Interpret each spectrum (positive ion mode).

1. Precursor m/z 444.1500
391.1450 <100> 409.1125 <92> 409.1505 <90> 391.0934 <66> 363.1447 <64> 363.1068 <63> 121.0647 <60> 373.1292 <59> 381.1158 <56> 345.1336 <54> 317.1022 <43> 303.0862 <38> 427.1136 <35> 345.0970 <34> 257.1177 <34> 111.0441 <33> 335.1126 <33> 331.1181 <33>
The ion is C19H26NO11+. Observed at 209 s.
Fragment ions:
  409.1125 C19H21O10+ (loss of H2O + NH3)
  363.1068 C18H19O8+ (loss of CH7NO3)
  345.0970 C18H17O7+ (loss of CH9NO4)
  335.1126 C17H19O7+ (loss of C2H7NO4)
  331.1181 C18H19O6+ (loss of CH7NO5)
  317.1022 C17H17O6+ (loss of C2H9NO5)
  303.0862 C16H15O6+ (loss of C3H11NO5)
  257.1177 C16H17O3+ (loss of C3H9NO8)
  121.0647 C8H9O+
  111.0441 C6H7O2+

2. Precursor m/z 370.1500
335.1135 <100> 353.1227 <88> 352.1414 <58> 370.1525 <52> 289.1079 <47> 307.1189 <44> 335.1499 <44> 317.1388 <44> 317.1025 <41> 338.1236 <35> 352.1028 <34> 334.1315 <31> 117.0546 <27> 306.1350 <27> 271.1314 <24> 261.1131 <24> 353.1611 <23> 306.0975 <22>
Losses from the precursor: NH3 to 353.1227, CH4O to 338.1236, H2O + NH3 to 335.1135, CH2O2 + H2O to 306.1350. Low-mass fragments fit 117.0546 C5H9O3+. No confident formula. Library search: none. Observed at 212 s.

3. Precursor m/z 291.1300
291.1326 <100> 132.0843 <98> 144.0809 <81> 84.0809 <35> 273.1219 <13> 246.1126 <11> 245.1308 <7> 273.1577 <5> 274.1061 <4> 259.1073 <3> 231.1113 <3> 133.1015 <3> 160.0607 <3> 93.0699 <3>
Low-mass fragments fit 84.0809 C5H10N+. No confident formula. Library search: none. Observed at 212 s.

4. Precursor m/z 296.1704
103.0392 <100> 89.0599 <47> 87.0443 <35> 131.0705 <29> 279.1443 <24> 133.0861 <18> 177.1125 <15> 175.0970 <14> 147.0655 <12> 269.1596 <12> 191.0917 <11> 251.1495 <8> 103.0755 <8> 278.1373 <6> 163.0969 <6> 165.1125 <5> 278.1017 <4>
Tentatively 1,4,7,10,13,16-hexaoxacyclooctadecan-2-one, O=C1COCCOCCOCCOCCOCCO1 (C12H22O7, [M+NH4]+). Observed at 215 s.
Ranked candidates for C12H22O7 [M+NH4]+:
  1,4,7,10,13,16-hexaoxacyclooctadecan-2-one, O=C1COCCOCCOCCOCCOCCO1 (0.66)
  something else (0.34)
Fragment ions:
  279.1443 C12H23O7+ (loss of NH3)
  269.1596 C11H25O7+ (loss of HCN)
  251.1495 C11H23O6+ (loss of CH3NO)
  191.0917 C8H15O5+ (loss of C4H11NO2)
  177.1125 C8H17O4+ (loss of C4H9NO3)
  175.0970 C8H15O4+ (loss of C4H11NO3)
  165.1125 C7H17O4+ (loss of C5H9NO3)
  163.0969 C7H15O4+ (loss of C5H11NO3)
  147.0655 C6H11O4+ (loss of C6H15NO3)
  133.0861 C6H13O3+ (loss of C6H13NO4)
  131.0705 C6H11O3+ (loss of C6H15NO4)
  103.0755 C5H11O2+ (loss of C7H15NO5)
  103.0392 C4H7O3+ (loss of C8H19NO4)
  89.0599 C4H9O2+
  87.0443 C4H7O2+

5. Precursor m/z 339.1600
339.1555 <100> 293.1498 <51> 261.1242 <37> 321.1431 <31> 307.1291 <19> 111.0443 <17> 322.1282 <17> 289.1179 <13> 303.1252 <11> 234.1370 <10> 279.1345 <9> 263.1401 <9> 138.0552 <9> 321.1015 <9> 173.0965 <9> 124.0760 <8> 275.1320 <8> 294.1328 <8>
Likely calcium adduct ion: CaC15H27N2O4+. Observed at 216 s.

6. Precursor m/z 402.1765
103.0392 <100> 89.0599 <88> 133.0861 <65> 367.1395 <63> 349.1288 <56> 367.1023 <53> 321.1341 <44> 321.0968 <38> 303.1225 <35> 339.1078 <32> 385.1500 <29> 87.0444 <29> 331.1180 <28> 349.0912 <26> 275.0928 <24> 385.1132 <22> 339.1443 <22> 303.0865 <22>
Best ion formula, uncertain: C18H28NO9+. Observed at 216 s.
Fragment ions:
  385.1500 C18H25O9+ (loss of NH3)
  367.1395 C18H23O8+ (loss of H2O + NH3)
  349.1288 C18H21O7+ (loss of 2 H2O + NH3)
  339.1443 C17H23O7+ (loss of CH5NO2)
  339.1078 C16H19O8+ (loss of C2H9NO)
  331.1180 C18H19O6+ (loss of H9NO3)
  321.1341 C17H21O6+ (loss of CH7NO3)
  321.0968 C16H17O7+ (loss of C2H11NO2)
  303.1225 C17H19O5+ (loss of CH9NO4)
  303.0865 C16H15O6+ (loss of C2H13NO3)
  133.0861 C6H13O3+
  103.0392 C4H7O3+
  89.0599 C4H9O2+
  87.0444 C4H7O2+

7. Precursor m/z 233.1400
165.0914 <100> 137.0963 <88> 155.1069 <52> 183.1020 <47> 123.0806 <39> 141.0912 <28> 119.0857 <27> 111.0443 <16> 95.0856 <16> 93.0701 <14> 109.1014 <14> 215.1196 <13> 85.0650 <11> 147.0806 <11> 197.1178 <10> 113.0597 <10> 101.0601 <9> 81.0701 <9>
Losses from the precursor: 2 H2O to 197.1178. Low-mass fragments fit 165.0914 C10H13O2+, 155.1069 C9H15O2+, 141.0912 C8H13O2+, 113.0597 C6H9O2+, 109.1014 C8H13+, 101.0601 C5H9O2+, 95.0856 C7H11+, 85.0650 C5H9O+, 81.0701 C6H9+. No confident formula. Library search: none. Observed at 217 s.

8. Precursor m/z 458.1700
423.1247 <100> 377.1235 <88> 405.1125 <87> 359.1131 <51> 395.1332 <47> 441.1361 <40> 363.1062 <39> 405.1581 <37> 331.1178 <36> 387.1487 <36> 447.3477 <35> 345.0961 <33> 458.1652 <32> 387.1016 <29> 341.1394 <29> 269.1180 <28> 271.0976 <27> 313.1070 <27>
No confident formula. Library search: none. Observed at 220 s.

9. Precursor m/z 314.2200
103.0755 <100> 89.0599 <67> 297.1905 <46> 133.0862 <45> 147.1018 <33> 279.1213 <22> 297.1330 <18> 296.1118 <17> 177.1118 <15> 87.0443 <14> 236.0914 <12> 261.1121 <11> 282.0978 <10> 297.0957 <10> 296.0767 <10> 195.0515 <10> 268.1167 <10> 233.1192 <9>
Low-mass fragments fit 103.0755 C5H11O2+, 89.0599 C4H9O2+, 87.0443 C4H7O2+. No confident formula. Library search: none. Observed at 220 s.

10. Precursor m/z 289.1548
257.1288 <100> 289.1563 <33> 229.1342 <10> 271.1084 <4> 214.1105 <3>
Tentatively COC(=O)c1ccc(C)cc1C1=NC(C)(C(C)C)C(=O)N1 (C16H20N2O3, [M+H]+). Observed at 220 s.
Ranked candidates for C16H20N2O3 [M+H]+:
  COC(=O)c1ccc(C)cc1C1=NC(C)(C(C)C)C(=O)N1 (0.62)
  Imazamethabenz methyl (meta), COC(=O)c1cc(C)ccc1C1=NC(C)(C(C)C)C(=O)N1 (0.16)
  Rollipyrrole, C=CC1=C(C)C(=O)NC1(C=C1NC(=O)C(CC)=C1C)OC (0.06)
  CCC1=C(C)C(=O)NC1=Cc1[nH]c(C)c(C(=O)OC)c1C (0.04)
  something else (0.12)
Fragment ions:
  289.1563 precursor
  257.1288 C15H17N2O2+ (loss of CH4O)
  229.1342 C14H17N2O+ (loss of C2H4O2)

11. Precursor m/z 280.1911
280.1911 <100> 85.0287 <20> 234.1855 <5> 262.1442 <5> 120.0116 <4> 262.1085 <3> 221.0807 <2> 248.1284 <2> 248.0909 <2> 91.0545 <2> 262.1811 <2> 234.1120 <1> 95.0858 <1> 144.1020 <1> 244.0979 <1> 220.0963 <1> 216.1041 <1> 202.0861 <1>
Best ion formula, uncertain: C16H26NO3+. Observed at 222 s.
Fragment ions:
  280.1911 precursor
  262.1811 C16H24NO2+ (loss of H2O)
  234.1855 C15H24NO+ (loss of CH2O2)
  144.1020 C7H14NO2+ (loss of C9H12O)
  95.0858 C7H11+ (loss of C9H15NO3)
  91.0545 C7H7+ (loss of C9H19NO3)
  85.0287 C4H5O2+ (loss of C12H21NO)

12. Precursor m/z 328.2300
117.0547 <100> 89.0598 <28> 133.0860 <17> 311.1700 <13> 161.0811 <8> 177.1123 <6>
Low-mass fragments fit 117.0547 C5H9O3+, 89.0598 C4H9O2+. No confident formula. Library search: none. Observed at 222 s.

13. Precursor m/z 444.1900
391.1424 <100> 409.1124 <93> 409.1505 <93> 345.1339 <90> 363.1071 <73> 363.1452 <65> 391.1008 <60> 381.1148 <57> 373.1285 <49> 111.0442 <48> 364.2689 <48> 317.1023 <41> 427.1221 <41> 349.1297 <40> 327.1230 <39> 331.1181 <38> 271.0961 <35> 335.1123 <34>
Low-mass fragments fit 111.0442 C6H7O2+. No confident formula. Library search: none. Observed at 223 s.

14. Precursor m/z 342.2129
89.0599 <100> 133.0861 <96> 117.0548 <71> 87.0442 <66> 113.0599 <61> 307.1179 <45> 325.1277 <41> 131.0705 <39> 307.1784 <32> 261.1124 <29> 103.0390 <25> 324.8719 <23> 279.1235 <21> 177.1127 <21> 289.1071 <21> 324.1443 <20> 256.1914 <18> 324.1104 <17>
Low-mass fragments fit 133.0861 C6H13O3+, 131.0705 C6H11O3+, 117.0548 C5H9O3+, 113.0599 C6H9O2+, 103.0390 C4H7O3+, 89.0599 C4H9O2+, 87.0442 C4H7O2+. Formula candidates: C14H32NO8+ 0.31. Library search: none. Observed at 226 s.

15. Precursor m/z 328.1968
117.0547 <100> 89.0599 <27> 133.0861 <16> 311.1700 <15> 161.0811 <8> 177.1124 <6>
[M+NH4]+ of C13H26O8, probably COC(=O)COCCOCCOCCOCCOCCO. Likely class: Carboxylic acids and derivatives. Observed at 226 s.
Ranked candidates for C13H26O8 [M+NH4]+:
  COC(=O)COCCOCCOCCOCCOCCO (0.73)
  something else (0.27)
Fragment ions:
  311.1700 C13H27O8+ (loss of NH3)
  177.1124 C8H17O4+ (loss of C5H13NO4)
  161.0811 C7H13O4+ (loss of C6H17NO4)
  133.0861 C6H13O3+ (loss of C7H17NO5)
  117.0547 C5H9O3+
  89.0599 C4H9O2+

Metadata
Source given for the study: environmental samples
Acquired on: Q Exactive
Preparation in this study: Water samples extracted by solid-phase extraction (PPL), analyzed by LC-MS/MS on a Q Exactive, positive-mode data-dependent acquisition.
Setting: coral reef, Moorea
Extract: solid-phase extraction (PPL)
Material: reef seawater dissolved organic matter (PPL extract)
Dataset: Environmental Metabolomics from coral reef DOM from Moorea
